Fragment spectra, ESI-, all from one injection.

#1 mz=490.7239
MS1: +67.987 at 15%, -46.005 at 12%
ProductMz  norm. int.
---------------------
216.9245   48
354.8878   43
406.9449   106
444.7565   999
Reads as inorganic or metal-containing ion. tR 10.9 min. Collision energy 35.

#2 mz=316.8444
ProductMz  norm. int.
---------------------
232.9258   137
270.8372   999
Reads as inorganic or metal-containing ion. A better scan would help confirm this. tR 10.9 min. Collision energy 35.

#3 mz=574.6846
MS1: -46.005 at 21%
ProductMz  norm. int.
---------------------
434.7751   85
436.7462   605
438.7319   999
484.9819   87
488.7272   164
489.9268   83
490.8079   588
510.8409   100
Reads as inorganic or metal-containing ion. tR 10.9 min. Collision energy 35.

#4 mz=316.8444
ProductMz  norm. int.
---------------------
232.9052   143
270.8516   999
Reads as inorganic or metal-containing ion. A better scan would help confirm this. tR 10.9 min. Collision energy 35.

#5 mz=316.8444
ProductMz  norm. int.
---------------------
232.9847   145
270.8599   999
Reads as inorganic or metal-containing ion. A better scan would help confirm this. tR 11.0 min. Collision energy 35.

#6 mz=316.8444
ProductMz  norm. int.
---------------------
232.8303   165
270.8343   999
Reads as inorganic or metal-containing ion. A better scan would help confirm this. tR 11.0 min. Collision energy 35.

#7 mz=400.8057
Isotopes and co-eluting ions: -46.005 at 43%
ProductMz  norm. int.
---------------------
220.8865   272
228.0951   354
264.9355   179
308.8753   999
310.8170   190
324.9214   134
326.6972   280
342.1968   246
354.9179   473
Reads as inorganic or metal-containing ion. tR 11.0 min. Collision energy 35.

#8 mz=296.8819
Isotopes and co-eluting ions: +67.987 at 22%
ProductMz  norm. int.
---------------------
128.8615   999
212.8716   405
Reads as inorganic or metal-containing ion. A better scan would help confirm this. tR 11.0 min. Collision energy 35.

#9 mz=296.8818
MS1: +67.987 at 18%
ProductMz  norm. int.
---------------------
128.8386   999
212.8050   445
Reads as inorganic or metal-containing ion. A better scan would help confirm this. tR 11.1 min. Collision energy 35.

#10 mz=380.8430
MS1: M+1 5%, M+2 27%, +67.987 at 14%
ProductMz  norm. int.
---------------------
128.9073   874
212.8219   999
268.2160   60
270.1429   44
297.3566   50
Reads as inorganic or metal-containing ion. tR 11.1 min. Collision energy 35.

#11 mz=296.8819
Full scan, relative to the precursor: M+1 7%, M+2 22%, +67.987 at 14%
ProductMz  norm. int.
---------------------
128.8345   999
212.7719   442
Reads as inorganic or metal-containing ion. A better scan would help confirm this. tR 11.1 min. Collision energy 35.

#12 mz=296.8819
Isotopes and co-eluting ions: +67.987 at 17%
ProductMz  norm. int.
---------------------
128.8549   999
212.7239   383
Reads as inorganic or metal-containing ion. A better scan would help confirm this. tR 11.1 min. Collision energy 35.

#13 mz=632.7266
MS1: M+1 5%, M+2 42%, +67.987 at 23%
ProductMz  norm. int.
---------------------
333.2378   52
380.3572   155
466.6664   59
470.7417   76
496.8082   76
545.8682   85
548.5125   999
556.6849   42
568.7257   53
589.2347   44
Reads as inorganic or metal-containing ion. tR 11.2 min. Collision energy 35.

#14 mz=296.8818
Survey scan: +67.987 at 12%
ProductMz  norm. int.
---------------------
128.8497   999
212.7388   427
Reads as inorganic or metal-containing ion. A better scan would help confirm this. tR 11.2 min. Collision energy 35.

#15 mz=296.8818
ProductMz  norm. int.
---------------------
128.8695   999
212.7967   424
Reads as inorganic or metal-containing ion. A better scan would help confirm this. tR 11.2 min. Collision energy 35.

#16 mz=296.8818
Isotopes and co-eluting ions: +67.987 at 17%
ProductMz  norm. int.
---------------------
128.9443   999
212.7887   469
Reads as inorganic or metal-containing ion. tR 11.2 min. Collision energy 35.

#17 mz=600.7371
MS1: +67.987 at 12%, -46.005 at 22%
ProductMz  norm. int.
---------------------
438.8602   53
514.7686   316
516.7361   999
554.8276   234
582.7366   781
Reads as inorganic or metal-containing ion. tR 11.3 min. Collision energy 35.

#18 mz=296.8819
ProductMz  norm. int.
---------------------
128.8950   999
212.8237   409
Reads as inorganic or metal-containing ion. tR 11.3 min. Collision energy 35.

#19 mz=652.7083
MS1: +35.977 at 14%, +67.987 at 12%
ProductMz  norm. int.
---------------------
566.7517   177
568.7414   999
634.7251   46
Reads as inorganic or metal-containing ion. tR 11.3 min. Collision energy 35.

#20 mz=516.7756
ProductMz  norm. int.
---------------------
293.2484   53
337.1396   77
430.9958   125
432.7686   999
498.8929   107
Reads as inorganic or metal-containing ion. The spectrum may be mixed. tR 11.3 min. Collision energy 35.

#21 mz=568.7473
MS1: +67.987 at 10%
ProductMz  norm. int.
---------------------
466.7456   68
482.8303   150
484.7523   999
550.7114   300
Reads as inorganic or metal-containing ion. tR 11.3 min. Collision energy 35.

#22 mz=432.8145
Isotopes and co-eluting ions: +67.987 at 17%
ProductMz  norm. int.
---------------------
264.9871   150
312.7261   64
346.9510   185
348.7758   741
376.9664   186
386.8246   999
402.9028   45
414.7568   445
Reads as inorganic or metal-containing ion. tR 11.4 min. Collision energy 35.

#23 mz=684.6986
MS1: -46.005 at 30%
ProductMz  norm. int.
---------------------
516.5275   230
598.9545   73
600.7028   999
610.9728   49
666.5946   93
Reads as inorganic or metal-containing ion. tR 11.4 min. Collision energy 35.

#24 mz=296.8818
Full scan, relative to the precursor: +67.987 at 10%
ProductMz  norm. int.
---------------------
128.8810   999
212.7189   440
Reads as inorganic or metal-containing ion. A better scan would help confirm this. tR 11.4 min. Collision energy 35.

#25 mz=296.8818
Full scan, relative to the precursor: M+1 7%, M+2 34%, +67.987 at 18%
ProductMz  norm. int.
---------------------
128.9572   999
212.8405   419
Reads as inorganic or metal-containing ion. A better scan would help confirm this. tR 11.4 min. Collision energy 35.

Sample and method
Listed for the study as a whole: Petroselinum crispum, blank sample
MS platform: LTQ-FT (Thermo Fisher Scientific)
This injection: cultivar: Paramount; organism: Petroselinum crispum; tissue: shoot
Study: LC-MS analysis of parsley
Accession: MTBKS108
